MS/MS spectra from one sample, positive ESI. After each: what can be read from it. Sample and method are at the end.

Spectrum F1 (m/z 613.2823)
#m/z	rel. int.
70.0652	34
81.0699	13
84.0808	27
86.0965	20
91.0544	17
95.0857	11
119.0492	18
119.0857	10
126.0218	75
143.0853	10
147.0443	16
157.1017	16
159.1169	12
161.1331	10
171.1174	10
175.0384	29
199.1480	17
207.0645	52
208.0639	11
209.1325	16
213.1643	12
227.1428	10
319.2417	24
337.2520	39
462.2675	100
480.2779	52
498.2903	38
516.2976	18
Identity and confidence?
The ion is C26H49N2O10S2+. Likely class: Steroids and steroid derivatives. Retention time: 238 s.
Assigned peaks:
- 70.0652 = C4H8N+
- 81.0699 = C6H9+
- 84.0808 = C5H10N+
- 86.0965 = C5H12N+
- 91.0544 = C7H7+
- 95.0857 = C7H11+
- 119.0492 = C8H7O+
- 119.0857 = C9H11+
- 126.0218 = C2H8NO3S+
- 143.0853 = C11H11+
- 147.0443 = C9H7O2+
- 157.1017 = C12H13+
- 159.1169 = C12H15+
- 161.1331 = C12H17+
- 171.1174 = C13H15+
- 175.0384 = C10H7O3+
- 199.1480 = C15H19+
- 207.0645 = C11H11O4+
- 208.0639 = C7H14NO4S+
- 213.1643 = C16H21+
- 227.1428 = C16H19O+
- 498.2903 = C23H48NO6S2+
- 516.2976 = C26H46NO7S+ (H3NO3S lost)

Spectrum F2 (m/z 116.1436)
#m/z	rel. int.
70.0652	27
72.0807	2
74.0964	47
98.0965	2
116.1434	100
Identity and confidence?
Likely formula C7H17N ([M+H]+, ion C7H18N+). Likely class: Organonitrogen compounds. Retention time: 242 s.
Assigned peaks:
- 72.0807 = C4H10N+ (C3H8 lost)
- 74.0964 = C4H12N+ (C3H6 lost)
- 116.1434 = C7H18N+ precursor

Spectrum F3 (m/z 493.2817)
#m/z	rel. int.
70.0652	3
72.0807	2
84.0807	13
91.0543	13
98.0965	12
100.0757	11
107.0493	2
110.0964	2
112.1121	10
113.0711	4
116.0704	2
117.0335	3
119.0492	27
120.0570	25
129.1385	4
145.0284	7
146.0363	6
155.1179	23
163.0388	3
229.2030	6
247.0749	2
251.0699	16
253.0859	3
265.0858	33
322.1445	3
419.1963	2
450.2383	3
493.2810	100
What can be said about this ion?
Likely formula C28H36N4O4 ([M+H]+, ion C28H37N4O4+). Retention time: 242 s.
Assigned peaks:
- 70.0652 = C4H8N+
- 72.0807 = C4H10N+
- 84.0807 = C5H10N+
- 91.0543 = C7H7+
- 98.0965 = C6H12N+
- 100.0757 = C5H10NO+
- 107.0493 = C7H7O+
- 110.0964 = C7H12N+
- 112.1121 = C7H14N+
- 113.0711 = C5H9N2O+
- 116.0704 = C5H10NO2+
- 117.0335 = C8H5O+
- 119.0492 = C8H7O+
- 120.0570 = C8H8O+•
- 129.1385 = C7H17N2+
- 145.0284 = C9H5O2+
- 146.0363 = C9H6O2+•
- 155.1179 = C8H15N2O+
- 163.0388 = C9H7O3+
- 229.2030 = C11H25N4O+
- 247.0749 = C17H11O2+
- 251.0699 = C16H11O3+
- 253.0859 = C16H13O3+
- 265.0858 = C17H13O3+
- 322.1445 = C20H20NO3+
- 419.1963 = C25H27N2O4+ (C3H10N2 lost)
- 450.2383 = C26H32N3O4+ (C2H5N lost)
- 493.2810 = C28H37N4O4+ precursor
Structure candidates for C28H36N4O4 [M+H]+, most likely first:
- O=C1C2c3cc(ccc3OC2c2ccc(O)cc2)C2CC(O)=NCCCN1CCCCNCCCN2: 0.24
- O=C1CC2NCCCNCCCCN(CCCN1)C(=O)C=Cc1ccc(O)c(c1)Oc1ccc2cc1: 0.20
- O=C1CC2NCCCNCCCCN(CCCN1)C(=O)C1c3c(cccc32)OC1c1ccc(O)cc1: 0.06
- O=C1CC2NCCCCNCCCN(CCCN1)C(=O)C1c3cc2ccc3OC1c1ccc(O)cc1: 0.03
- other: 0.47

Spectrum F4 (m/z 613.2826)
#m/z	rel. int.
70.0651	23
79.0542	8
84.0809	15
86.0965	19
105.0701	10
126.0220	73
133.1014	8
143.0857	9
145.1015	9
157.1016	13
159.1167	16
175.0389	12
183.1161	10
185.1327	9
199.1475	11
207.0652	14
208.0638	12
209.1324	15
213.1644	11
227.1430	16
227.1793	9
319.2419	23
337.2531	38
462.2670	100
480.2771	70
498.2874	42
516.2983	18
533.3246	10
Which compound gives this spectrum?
The ion is C26H49N2O10S2+. Likely class: Steroids and steroid derivatives. Retention time: 243 s.
Assigned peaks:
- 70.0651 = C4H8N+
- 79.0542 = C6H7+
- 84.0809 = C5H10N+
- 86.0965 = C5H12N+
- 105.0701 = C8H9+
- 126.0220 = C2H8NO3S+
- 133.1014 = C10H13+
- 143.0857 = C11H11+
- 145.1015 = C11H13+
- 157.1016 = C12H13+
- 159.1167 = C12H15+
- 175.0389 = C10H7O3+
- 183.1161 = C14H15+
- 185.1327 = C14H17+
- 199.1475 = C15H19+
- 207.0652 = C11H11O4+
- 208.0638 = C7H14NO4S+
- 213.1644 = C16H21+
- 227.1430 = C16H19O+
- 227.1793 = C17H23+
- 516.2983 = C26H46NO7S+ (H3NO3S lost)
- 533.3246 = C26H49N2O7S+ (SO3 lost)

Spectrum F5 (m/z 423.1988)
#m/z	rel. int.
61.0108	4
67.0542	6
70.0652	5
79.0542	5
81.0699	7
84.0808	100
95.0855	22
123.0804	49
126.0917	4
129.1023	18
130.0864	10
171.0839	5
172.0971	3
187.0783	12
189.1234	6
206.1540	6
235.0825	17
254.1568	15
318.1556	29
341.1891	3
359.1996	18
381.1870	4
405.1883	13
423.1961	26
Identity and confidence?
Likely formula C18H34N2O5S2 ([M+H]+, ion C18H35N2O5S2+). Likely class: Carboxylic acids and derivatives. Retention time: 244 s.
Assigned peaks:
- 67.0542 = C5H7+
- 70.0652 = C4H8N+
- 79.0542 = C6H7+
- 81.0699 = C6H9+
- 84.0808 = C5H10N+
- 95.0855 = C7H11+
- 123.0804 = C8H11O+
- 129.1023 = C6H13N2O+
- 130.0864 = C6H12NO2+
- 171.0839 = C9H15OS+
- 187.0783 = C9H15O2S+
- 189.1234 = C8H17N2O3+
- 206.1540 = C13H20NO+
- 235.0825 = C10H19O2S2+
- 254.1568 = C14H24NOS+
- 318.1556 = C15H28NO2S2+
- 359.1996 = C17H31N2O4S+ (CH4OS lost)
- 405.1883 = C18H33N2O4S2+ (H2O lost)
- 423.1961 = C18H35N2O5S2+ precursor

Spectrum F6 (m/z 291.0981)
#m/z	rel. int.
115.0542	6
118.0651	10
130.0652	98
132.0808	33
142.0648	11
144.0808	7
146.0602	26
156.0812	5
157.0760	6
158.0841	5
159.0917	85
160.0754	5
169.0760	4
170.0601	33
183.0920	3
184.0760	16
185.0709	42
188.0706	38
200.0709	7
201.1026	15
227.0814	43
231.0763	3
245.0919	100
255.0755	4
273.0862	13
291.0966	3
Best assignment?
[M+H]+ of C14H14N2O5; best candidate, uncertain: Malonyltryptophan, O=C(O)CC(=O)NC(Cc1c[nH]c2ccccc12)C(=O)O. Likely class: Carboxylic acids and derivatives. Retention time: 244 s.
Assigned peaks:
- 115.0542 = C9H7+
- 118.0651 = C8H8N+
- 130.0652 = C9H8N+
- 132.0808 = C9H10N+
- 142.0648 = C10H8N+
- 144.0808 = C10H10N+
- 146.0602 = C9H8NO+
- 156.0812 = C11H10N+
- 157.0760 = C10H9N2+
- 159.0917 = C10H11N2+
- 160.0754 = C10H10NO+
- 169.0760 = C11H9N2+
- 170.0601 = C11H8NO+
- 184.0760 = C12H10NO+
- 185.0709 = C11H9N2O+
- 188.0706 = C11H10NO2+
- 200.0709 = C12H10NO2+ (C2H5NO3 lost)
- 201.1026 = C12H13N2O+ (C2H2O4 lost)
- 227.0814 = C13H11N2O2+ (CH2O2 + H2O lost)
- 245.0919 = C13H13N2O3+ (CH2O2 lost)
- 255.0755 = C14H11N2O3+ (2 H2O lost)
- 273.0862 = C14H13N2O4+ (H2O lost)
- 291.0966 = C14H15N2O5+ precursor
Structure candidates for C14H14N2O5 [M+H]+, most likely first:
- Malonyltryptophan, O=C(O)CC(=O)NC(Cc1c[nH]c2ccccc12)C(=O)O: 0.68
- other: 0.32

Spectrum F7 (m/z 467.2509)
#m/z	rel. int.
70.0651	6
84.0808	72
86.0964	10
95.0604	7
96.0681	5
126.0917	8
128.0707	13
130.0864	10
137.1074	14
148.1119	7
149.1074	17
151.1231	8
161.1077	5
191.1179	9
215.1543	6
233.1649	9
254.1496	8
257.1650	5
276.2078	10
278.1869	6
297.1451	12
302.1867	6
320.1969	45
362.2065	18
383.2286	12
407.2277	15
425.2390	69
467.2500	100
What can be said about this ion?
Ion formula probably C22H35N4O7+. This scan alone may not settle the call. Retention time: 245 s.
Assigned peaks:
- 70.0651 = C4H8N+
- 84.0808 = C5H10N+
- 86.0964 = C5H12N+
- 95.0604 = C5H7N2+
- 126.0917 = C7H12NO+
- 128.0707 = C6H10NO2+
- 130.0864 = C6H12NO2+
- 137.1074 = C8H13N2+
- 148.1119 = C10H14N+
- 149.1074 = C9H13N2+
- 151.1231 = C9H15N2+
- 161.1077 = C10H13N2+
- 191.1179 = C11H15N2O+
- 215.1543 = C14H19N2+
- 233.1649 = C14H21N2O+
- 254.1496 = C12H20N3O3+
- 257.1650 = C16H21N2O+
- 276.2078 = C16H26N3O+
- 278.1869 = C15H24N3O2+
- 297.1451 = C14H21N2O5+
- 302.1867 = C17H24N3O2+
- 320.1969 = C17H26N3O3+
- 362.2065 = C19H28N3O4+
- 383.2286 = C18H31N4O5+ (C4H4O2 lost)
- 407.2277 = C20H31N4O5+ (C2H4O2 lost)
- 425.2390 = C20H33N4O6+ (C2H2O lost)
- 467.2500 = C22H35N4O7+ precursor

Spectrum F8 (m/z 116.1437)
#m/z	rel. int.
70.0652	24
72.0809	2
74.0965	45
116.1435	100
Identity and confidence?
Likely formula C7H17N ([M+H]+, ion C7H18N+). Likely class: Organonitrogen compounds. Retention time: 245 s.
Assigned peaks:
- 72.0809 = C4H10N+ (C3H8 lost)
- 74.0965 = C4H12N+ (C3H6 lost)
- 116.1435 = C7H18N+ precursor

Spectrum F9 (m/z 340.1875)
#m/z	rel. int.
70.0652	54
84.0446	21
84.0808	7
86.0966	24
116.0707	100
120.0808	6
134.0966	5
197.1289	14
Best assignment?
[M+H]+ of C16H25N3O5; a weak lead is CCC(C)C(NC(=O)C1CCC(=O)N1)C(=O)N1CCCC1C(=O)O or something close to it. Retention time: 245 s.
Assigned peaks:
- 70.0652 = C4H8N+
- 84.0446 = C4H6NO+
- 84.0808 = C5H10N+
- 86.0966 = C5H12N+
- 116.0707 = C5H10NO2+
- 120.0808 = C8H10N+
- 134.0966 = C9H12N+
- 197.1289 = C10H17N2O2+
Structure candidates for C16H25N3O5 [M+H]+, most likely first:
- CCC(C)C(NC(=O)C1CCC(=O)N1)C(=O)N1CCCC1C(=O)O: 0.59
- CC(C)CC(NC(=O)C1CCC(=O)N1)C(=O)N1CCCC1C(=O)O: 0.11
- other: 0.30

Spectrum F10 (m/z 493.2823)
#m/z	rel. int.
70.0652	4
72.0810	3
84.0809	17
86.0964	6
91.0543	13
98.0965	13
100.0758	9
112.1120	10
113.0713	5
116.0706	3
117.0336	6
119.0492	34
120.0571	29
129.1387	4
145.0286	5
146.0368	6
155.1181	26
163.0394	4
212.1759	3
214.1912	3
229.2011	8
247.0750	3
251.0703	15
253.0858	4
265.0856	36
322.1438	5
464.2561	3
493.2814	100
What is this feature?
Likely formula C28H36N4O4 ([M+H]+, ion C28H37N4O4+). Retention time: 246 s.
Assigned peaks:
- 70.0652 = C4H8N+
- 72.0810 = C4H10N+
- 84.0809 = C5H10N+
- 86.0964 = C5H12N+
- 91.0543 = C7H7+
- 98.0965 = C6H12N+
- 100.0758 = C5H10NO+
- 112.1120 = C7H14N+
- 113.0713 = C5H9N2O+
- 116.0706 = C5H10NO2+
- 117.0336 = C8H5O+
- 119.0492 = C8H7O+
- 120.0571 = C8H8O+•
- 129.1387 = C7H17N2+
- 145.0286 = C9H5O2+
- 146.0368 = C9H6O2+•
- 155.1181 = C8H15N2O+
- 163.0394 = C9H7O3+
- 212.1759 = C11H22N3O+
- 214.1912 = C11H24N3O+
- 247.0750 = C17H11O2+
- 251.0703 = C16H11O3+
- 253.0858 = C16H13O3+
- 265.0856 = C17H13O3+
- 322.1438 = C20H20NO3+
- 464.2561 = C27H34N3O4+ (CH3N lost)
- 493.2814 = C28H37N4O4+ precursor
Structure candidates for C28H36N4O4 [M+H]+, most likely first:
- O=C1C2c3cc(ccc3OC2c2ccc(O)cc2)C2CC(O)=NCCCN1CCCCNCCCN2: 0.24
- O=C1CC2NCCCNCCCCN(CCCN1)C(=O)C=Cc1ccc(O)c(c1)Oc1ccc2cc1: 0.20
- O=C1CC2NCCCNCCCCN(CCCN1)C(=O)C1c3c(cccc32)OC1c1ccc(O)cc1: 0.06
- O=C1CC2NCCCCNCCCN(CCCN1)C(=O)C1c3cc2ccc3OC1c1ccc(O)cc1: 0.03
- other: 0.47

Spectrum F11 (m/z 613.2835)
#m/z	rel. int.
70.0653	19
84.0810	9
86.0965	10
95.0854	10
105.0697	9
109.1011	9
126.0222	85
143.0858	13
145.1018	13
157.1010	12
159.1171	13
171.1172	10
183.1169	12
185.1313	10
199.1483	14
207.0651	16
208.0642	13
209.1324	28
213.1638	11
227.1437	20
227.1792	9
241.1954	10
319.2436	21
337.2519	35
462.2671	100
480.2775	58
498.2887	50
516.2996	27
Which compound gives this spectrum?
The ion is C26H49N2O10S2+. Likely class: Steroids and steroid derivatives. Retention time: 247 s.
Assigned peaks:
- 70.0653 = C4H8N+
- 84.0810 = C5H10N+
- 86.0965 = C5H12N+
- 95.0854 = C7H11+
- 105.0697 = C8H9+
- 109.1011 = C8H13+
- 126.0222 = C2H8NO3S+
- 143.0858 = C11H11+
- 145.1018 = C11H13+
- 157.1010 = C12H13+
- 159.1171 = C12H15+
- 171.1172 = C13H15+
- 183.1169 = C14H15+
- 199.1483 = C15H19+
- 207.0651 = C11H11O4+
- 208.0642 = C7H14NO4S+
- 213.1638 = C16H21+
- 227.1437 = C16H19O+
- 227.1792 = C17H23+
- 241.1954 = C18H25+
- 516.2996 = C26H46NO7S+ (H3NO3S lost)

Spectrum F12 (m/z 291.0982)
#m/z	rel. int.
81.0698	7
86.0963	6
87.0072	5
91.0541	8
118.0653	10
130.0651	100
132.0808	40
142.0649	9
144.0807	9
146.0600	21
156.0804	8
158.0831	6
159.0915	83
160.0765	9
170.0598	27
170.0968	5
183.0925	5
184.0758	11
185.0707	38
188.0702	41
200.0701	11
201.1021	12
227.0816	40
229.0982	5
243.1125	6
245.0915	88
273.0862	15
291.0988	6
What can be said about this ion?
[M+H]+ of C14H14N2O5; best candidate, uncertain: Malonyltryptophan, O=C(O)CC(=O)NC(Cc1c[nH]c2ccccc12)C(=O)O. Likely class: Carboxylic acids and derivatives. Retention time: 248 s.
Assigned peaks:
- 81.0698 = C6H9+
- 87.0072 = C3H3O3+
- 91.0541 = C7H7+
- 118.0653 = C8H8N+
- 130.0651 = C9H8N+
- 132.0808 = C9H10N+
- 142.0649 = C10H8N+
- 144.0807 = C10H10N+
- 146.0600 = C9H8NO+
- 156.0804 = C11H10N+
- 159.0915 = C10H11N2+
- 160.0765 = C10H10NO+
- 170.0598 = C11H8NO+
- 170.0968 = C12H12N+
- 183.0925 = C12H11N2+
- 184.0758 = C12H10NO+
- 185.0707 = C11H9N2O+
- 188.0702 = C11H10NO2+
- 200.0701 = C12H10NO2+ (C2H5NO3 lost)
- 201.1021 = C12H13N2O+ (C2H2O4 lost)
- 227.0816 = C13H11N2O2+ (CH2O2 + H2O lost)
- 245.0915 = C13H13N2O3+ (CH2O2 lost)
- 273.0862 = C14H13N2O4+ (H2O lost)
- 291.0988 = C14H15N2O5+ precursor
Structure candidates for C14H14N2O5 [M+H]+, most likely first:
- Malonyltryptophan, O=C(O)CC(=O)NC(Cc1c[nH]c2ccccc12)C(=O)O: 0.67
- other: 0.33

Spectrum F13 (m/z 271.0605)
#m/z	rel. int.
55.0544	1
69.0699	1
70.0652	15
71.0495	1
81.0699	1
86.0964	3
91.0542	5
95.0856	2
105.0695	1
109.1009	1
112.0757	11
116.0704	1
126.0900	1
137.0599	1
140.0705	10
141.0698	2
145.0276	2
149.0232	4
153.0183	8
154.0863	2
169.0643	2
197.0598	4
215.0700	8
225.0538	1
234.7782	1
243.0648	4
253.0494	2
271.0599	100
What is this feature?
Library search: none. No confident formula. Precursor loses H2O to 253.0494, CO to 243.0648, C2H2O3 to 197.0598. By mass alone: 154.0863 C8H12NO2+, 141.0698 C11H9+, 140.0705 C7H10NO2+, 116.0704 C5H10NO2+, 112.0757 C6H10NO+, 91.0542 C7H7+, 86.0964 C5H12N+, 71.0495 C4H7O+, 70.0652 C4H8N+, 69.0699 C5H9+, 55.0544 C4H7+. Often a marker: 91.0542 (benzyl or tropylium), 86.0964 (leucine or isoleucine immonium), 70.0652 (proline immonium); isomers are possible. Retention time: 248 s.

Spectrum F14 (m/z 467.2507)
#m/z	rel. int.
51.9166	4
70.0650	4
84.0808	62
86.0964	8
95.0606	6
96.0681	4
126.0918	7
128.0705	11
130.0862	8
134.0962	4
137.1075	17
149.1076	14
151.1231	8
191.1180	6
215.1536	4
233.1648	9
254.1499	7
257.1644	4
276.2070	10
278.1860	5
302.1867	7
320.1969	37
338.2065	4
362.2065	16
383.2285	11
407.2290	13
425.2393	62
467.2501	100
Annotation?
Ion formula probably C22H35N4O7+. This scan alone may not settle the call. Retention time: 248 s.
Assigned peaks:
- 70.0650 = C4H8N+
- 84.0808 = C5H10N+
- 86.0964 = C5H12N+
- 95.0606 = C5H7N2+
- 126.0918 = C7H12NO+
- 128.0705 = C6H10NO2+
- 130.0862 = C6H12NO2+
- 134.0962 = C9H12N+
- 137.1075 = C8H13N2+
- 149.1076 = C9H13N2+
- 151.1231 = C9H15N2+
- 191.1180 = C11H15N2O+
- 215.1536 = C14H19N2+
- 233.1648 = C14H21N2O+
- 254.1499 = C12H20N3O3+
- 257.1644 = C16H21N2O+
- 276.2070 = C16H26N3O+
- 278.1860 = C15H24N3O2+
- 302.1867 = C17H24N3O2+
- 320.1969 = C17H26N3O3+
- 338.2065 = C17H28N3O4+
- 362.2065 = C19H28N3O4+
- 383.2285 = C18H31N4O5+ (C4H4O2 lost)
- 407.2290 = C20H31N4O5+ (C2H4O2 lost)
- 425.2393 = C20H33N4O6+ (C2H2O lost)
- 467.2501 = C22H35N4O7+ precursor

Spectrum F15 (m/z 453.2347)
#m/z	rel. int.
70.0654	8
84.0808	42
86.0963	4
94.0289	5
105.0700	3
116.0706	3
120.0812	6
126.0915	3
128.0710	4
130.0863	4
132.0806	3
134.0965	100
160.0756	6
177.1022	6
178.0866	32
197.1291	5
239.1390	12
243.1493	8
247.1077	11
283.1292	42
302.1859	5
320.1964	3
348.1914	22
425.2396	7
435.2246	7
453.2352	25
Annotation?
Ion formula probably C21H33N4O7+. Retention time: 249 s.
Assigned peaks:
- 70.0654 = C4H8N+
- 84.0808 = C5H10N+
- 86.0963 = C5H12N+
- 94.0289 = C5H4NO+
- 120.0812 = C8H10N+
- 128.0710 = C6H10NO2+
- 134.0965 = C9H12N+
- 160.0756 = C10H10NO+
- 177.1022 = C10H13N2O+
- 178.0866 = C10H12NO2+
- 197.1291 = C10H17N2O2+
- 239.1390 = C12H19N2O3+
- 243.1493 = C15H19N2O+
- 247.1077 = C13H15N2O3+
- 283.1292 = C13H19N2O5+
- 302.1859 = C17H24N3O2+
- 348.1914 = C18H26N3O4+
- 425.2396 = C20H33N4O6+ (CO lost)
- 435.2246 = C21H31N4O6+ (H2O lost)
- 453.2352 = C21H33N4O7+ precursor

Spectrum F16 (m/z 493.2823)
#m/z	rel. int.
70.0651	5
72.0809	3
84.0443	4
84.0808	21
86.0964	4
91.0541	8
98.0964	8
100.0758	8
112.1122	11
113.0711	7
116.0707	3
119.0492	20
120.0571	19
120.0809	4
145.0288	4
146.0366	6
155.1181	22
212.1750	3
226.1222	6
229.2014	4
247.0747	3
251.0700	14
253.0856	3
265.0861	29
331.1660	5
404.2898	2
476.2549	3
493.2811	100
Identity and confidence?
Likely formula C28H36N4O4 ([M+H]+, ion C28H37N4O4+). Retention time: 250 s.
Assigned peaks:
- 70.0651 = C4H8N+
- 72.0809 = C4H10N+
- 84.0443 = C4H6NO+
- 84.0808 = C5H10N+
- 86.0964 = C5H12N+
- 91.0541 = C7H7+
- 98.0964 = C6H12N+
- 100.0758 = C5H10NO+
- 112.1122 = C7H14N+
- 113.0711 = C5H9N2O+
- 116.0707 = C5H10NO2+
- 119.0492 = C8H7O+
- 120.0571 = C8H8O+•
- 120.0809 = C8H10N+
- 145.0288 = C9H5O2+
- 146.0366 = C9H6O2+•
- 155.1181 = C8H15N2O+
- 212.1750 = C11H22N3O+
- 226.1222 = C15H16NO+
- 229.2014 = C11H25N4O+
- 247.0747 = C17H11O2+
- 251.0700 = C16H11O3+
- 253.0856 = C16H13O3+
- 265.0861 = C17H13O3+
- 331.1660 = C18H23N2O4+
- 476.2549 = C28H34N3O4+ (NH3 lost)
- 493.2811 = C28H37N4O4+ precursor
Structure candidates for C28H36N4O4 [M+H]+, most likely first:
- O=C1C2c3cc(ccc3OC2c2ccc(O)cc2)C2CC(O)=NCCCN1CCCCNCCCN2: 0.24
- O=C1CC2NCCCNCCCCN(CCCN1)C(=O)C=Cc1ccc(O)c(c1)Oc1ccc2cc1: 0.20
- O=C1CC2NCCCNCCCCN(CCCN1)C(=O)C1c3c(cccc32)OC1c1ccc(O)cc1: 0.06
- O=C1CC2NCCCCNCCCN(CCCN1)C(=O)C1c3cc2ccc3OC1c1ccc(O)cc1: 0.03
- other: 0.47

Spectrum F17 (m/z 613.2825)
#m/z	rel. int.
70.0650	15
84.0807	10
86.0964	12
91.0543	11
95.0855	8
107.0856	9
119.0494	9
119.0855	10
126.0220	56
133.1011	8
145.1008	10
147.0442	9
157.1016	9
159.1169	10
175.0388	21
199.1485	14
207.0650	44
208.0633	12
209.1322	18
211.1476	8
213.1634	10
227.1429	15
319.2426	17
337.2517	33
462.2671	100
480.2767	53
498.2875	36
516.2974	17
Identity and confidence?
The ion is C26H49N2O10S2+. Likely class: Steroids and steroid derivatives. Retention time: 251 s.
Assigned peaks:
- 70.0650 = C4H8N+
- 84.0807 = C5H10N+
- 86.0964 = C5H12N+
- 91.0543 = C7H7+
- 95.0855 = C7H11+
- 107.0856 = C8H11+
- 119.0494 = C8H7O+
- 119.0855 = C9H11+
- 126.0220 = C2H8NO3S+
- 133.1011 = C10H13+
- 145.1008 = C11H13+
- 147.0442 = C9H7O2+
- 157.1016 = C12H13+
- 159.1169 = C12H15+
- 175.0388 = C10H7O3+
- 199.1485 = C15H19+
- 207.0650 = C11H11O4+
- 208.0633 = C7H14NO4S+
- 211.1476 = C16H19+
- 213.1634 = C16H21+
- 227.1429 = C16H19O+
- 516.2974 = C26H46NO7S+ (H3NO3S lost)

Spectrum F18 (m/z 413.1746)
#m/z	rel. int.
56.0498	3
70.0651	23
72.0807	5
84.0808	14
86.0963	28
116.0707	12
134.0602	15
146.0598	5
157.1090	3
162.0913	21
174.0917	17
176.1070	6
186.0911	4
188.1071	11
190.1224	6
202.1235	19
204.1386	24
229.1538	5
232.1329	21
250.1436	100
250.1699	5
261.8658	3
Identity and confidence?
Likely formula C19H28N2O6S ([M+H]+, ion C19H29N2O6S+). This scan alone may not settle the call. Retention time: 251 s.
Assigned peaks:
- 70.0651 = C4H8N+
- 72.0807 = C4H10N+
- 84.0808 = C5H10N+
- 86.0963 = C5H12N+
- 116.0707 = C5H10NO2+
- 134.0602 = C8H8NO+
- 146.0598 = C9H8NO+
- 162.0913 = C10H12NO+
- 174.0917 = C11H12NO+
- 176.1070 = C11H14NO+
- 186.0911 = C12H12NO+
- 188.1071 = C12H14NO+
- 190.1224 = C12H16NO+
- 202.1235 = C13H16NO+
- 204.1386 = C13H18NO+
- 229.1538 = C11H21N2O3+
- 232.1329 = C14H18NO2+
- 250.1436 = C14H20NO3+
Structure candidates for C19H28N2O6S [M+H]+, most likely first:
- CC(C)(CO)C(O)C(=O)NCCC(=O)NCCSC(=O)Cc1ccc(O)cc1 (in silico): 0.13
- other: 0.87

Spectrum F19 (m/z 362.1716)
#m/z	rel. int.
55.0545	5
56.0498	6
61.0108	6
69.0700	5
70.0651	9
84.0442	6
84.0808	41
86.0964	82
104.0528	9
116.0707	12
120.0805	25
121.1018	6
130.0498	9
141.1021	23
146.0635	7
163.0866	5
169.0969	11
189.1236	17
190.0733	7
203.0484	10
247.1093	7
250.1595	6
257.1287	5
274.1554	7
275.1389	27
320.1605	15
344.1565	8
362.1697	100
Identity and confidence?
Ion formula probably C18H24N3O5+. This scan alone may not settle the call. Retention time: 251 s.
Assigned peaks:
- 55.0545 = C4H7+
- 56.0498 = C3H6N+
- 69.0700 = C5H9+
- 70.0651 = C4H8N+
- 84.0442 = C4H6NO+
- 84.0808 = C5H10N+
- 86.0964 = C5H12N+
- 116.0707 = C5H10NO2+
- 120.0805 = C8H10N+
- 121.1018 = C9H13+
- 130.0498 = C5H8NO3+
- 141.1021 = C7H13N2O+
- 163.0866 = C9H11N2O+
- 169.0969 = C8H13N2O2+
- 189.1236 = C8H17N2O3+
- 257.1287 = C15H17N2O2+
- 274.1554 = C15H20N3O2+ (C3H4O3 lost)
- 275.1389 = C15H19N2O3+ (C3H5NO2 lost)
- 320.1605 = C16H22N3O4+ (C2H2O lost)
- 362.1697 = C18H24N3O5+ precursor

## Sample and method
Organism or sample type: Mus musculus
Mass spectrometer: Q Exactive
Method: Q Exactive
Strain: C57BL/6J
Material: feces
Title: Hyperglycemic Gut Antibiotic Resilience
